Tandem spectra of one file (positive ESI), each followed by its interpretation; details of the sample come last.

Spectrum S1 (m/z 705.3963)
98.060 76 C5H8NO+
107.909 15
120.081 169 C8H10N+
126.055 68 C6H8NO2+
166.087 15
169.134 28
195.113 31
197.128 18
217.134 68 C13H17N2O+
219.150 99 C13H19N2O+
245.128 20
247.145 84 C14H19N2O2+
263.139 679 C14H19N2O3+
306.847 13
314.048 13
359.957 15
360.192 999 C19H26N3O4+
375.140 22
459.262 28
507.260 113
673.348 17
Assignment: C38H53N6O7+; most likely C38H52N6O7 as [M+H]+. No structure assigned. RT = 3.2 min

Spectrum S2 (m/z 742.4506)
86.097 19
87.020 17
98.060 75 C5H8NO+
116.070 29
120.081 188 C8H10N+
126.055 37
132.104 20
143.118 98 C7H15N2O+
160.883 19
169.097 27
169.133 19
171.113 86 C8H15N2O2+
186.782 18
191.889 18
195.113 35
217.134 240 C13H17N2O+
221.032 18
229.155 22
245.128 153 C14H17N2O2+
268.165 24
279.170 119 C15H23N2O3+
333.713 21
342.184 71
360.192 101
376.224 157
398.271 18
410.875 20
416.928 23
458.280 19
473.276 999
572.349 36
Assignment: C38H60N7O8+; most likely C38H59N7O8 as [M+H]+. No structure assigned. Likely class: Polypeptides. A better scan would help confirm this. RT = 3.2 min.
Structure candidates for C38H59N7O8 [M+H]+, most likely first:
- CCC(C)C(NC(=O)C(NC(=O)C1CCCN1C(=O)C(Cc1ccccc1)NC(=O)C1CCCN1C(=O)CN)C(C)CC)C(=O)NC(C(=O)O)C(C)C, p=0.39
- CCC(C)C(NC(=O)C1CCCN1C(=O)C(Cc1ccccc1)NC(=O)C1CCCN1C(=O)CN)C(=O)NC(CC(C)C)C(=O)NC(C(=O)O)C(C)C, p=0.10
- other, p=0.51

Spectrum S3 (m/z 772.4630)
83.869 42
86.096 52 C5H12N+
120.081 277 C8H10N+
127.087 87 C6H11N2O+
151.185 48
155.081 69 C7H11N2O2+
169.212 45
173.128 88 C8H17N2O2+
183.149 296 C10H19N2O+
201.124 62 C9H17N2O3+
211.145 60 C11H19N2O2+
217.134 198 C13H17N2O+
243.135 64
245.128 192 C14H17N2O2+
263.140 63 C14H19N2O3+
279.170 90 C15H23N2O3+
287.982 47
360.193 67
361.198 75
362.197 51
376.224 189
422.830 54
450.886 48
471.278 70
473.277 999
565.311 54
733.602 58
755.716 62
Assignment: C39H62N7O9+; most likely C39H61N7O9 as [M+H]+. No structure assigned. Likely class: Polypeptides. RT = 3.2 min

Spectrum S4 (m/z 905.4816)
120.081 58 C8H10N+
158.007 51
180.004 47
199.107 479 C9H15N2O3+
217.134 414 C13H17N2O+
227.103 999
245.129 84 C14H17N2O2+
293.163 57
303.249 50 C13H31N6O2+
326.172 282
479.358 57
491.250 315
569.204 56
735.369 114
870.760 64
Assignment: Tentatively CC(NC(=O)C(N)C(C)C)C(=O)N1CCCC1C(=O)NC(Cc1ccccc1)C(=O)N1CCCC1C(=O)NC(CCC(=O)O)C(=O)NC(C(=O)NC(Cc1ccccc1)C(=O)O)C(C)C or a related isomer (C46H64N8O11, [M+H]+). RT = 3.2 min.
Structure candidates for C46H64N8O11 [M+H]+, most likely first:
- CC(NC(=O)C(N)C(C)C)C(=O)N1CCCC1C(=O)NC(Cc1ccccc1)C(=O)N1CCCC1C(=O)NC(CCC(=O)O)C(=O)NC(C(=O)NC(Cc1ccccc1)C(=O)O)C(C)C, p=0.24
- other, p=0.76

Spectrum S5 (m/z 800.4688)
86.096 66 C5H12N+
110.071 800 C5H8N3+
183.149 244 C10H19N2O+
211.144 105 C11H19N2O2+
254.900 57
334.188 201
350.298 58 C13H36N9O2+
362.182 999
366.131 54
447.271 108
475.266 404
685.403 105
800.465 73 precursor
Assignment: C39H62N9O9+; most likely C39H61N9O9 as [M+H]+. No structure assigned. RT = 3.2 min

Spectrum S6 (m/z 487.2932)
86.096 22
98.096 13
105.070 59 C8H9+
120.081 19
127.087 21
132.081 264 C9H10N+
134.096 15
155.082 36
160.075 13
164.083 12
169.134 46 C9H17N2O+
188.144 348 C13H18N+
189.103 44 C11H13N2O+
215.139 999 C10H19N2O3+
217.170 20
229.134 245 C14H17N2O+
245.165 418 C15H21N2O+
257.129 82 C15H17N2O2+
272.162 21
273.160 429 C16H21N2O2+
370.213 11
374.208 318 C20H28N3O4+ (C6H11NO lost)
441.286 19
487.294 128 precursor
Assignment: C26H39N4O5+; most likely C26H38N4O5 as [M+H]+. No structure assigned. RT = 3.2 min

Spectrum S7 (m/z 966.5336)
98.060 23
169.133 127 C9H17N2O+
197.129 28
263.139 511
300.819 23
360.192 999
381.211 44
409.210 54
474.324 25
508.279 48
535.454 26
916.567 25
Assignment: C48H72N9O12+; most likely C48H71N9O12 as [M+H]+. No structure assigned. RT = 3.2 min

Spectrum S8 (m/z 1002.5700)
86.097 95 C5H12N+
120.081 94 C8H10N+
127.087 226 C6H11N2O+
129.006 37
136.076 254 C8H10NO+
155.082 347 C7H11N2O2+
175.865 39
183.150 62 C10H19N2O+
185.165 216 C10H21N2O+
213.160 71 C11H21N2O2+
217.134 417 C13H17N2O+
224.860 40
229.155 999 C11H21N2O3+
233.129 81 C13H17N2O2+
240.171 56 C12H22N3O2+
245.129 211 C14H17N2O2+
252.134 54
261.121 46
286.176 329
383.228 719
408.193 45
523.006 39
582.923 40
627.353 93
656.545 41
Assignment: C52H76N9O11+; most likely C52H75N9O11 as [M+H]+. No structure assigned. RT = 3.3 min

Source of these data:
Organism: Bacillus subtilis
Instrument: Q Exactive
Run details: medium: LB
Data set: Bacilus subtilis fungus interaction II
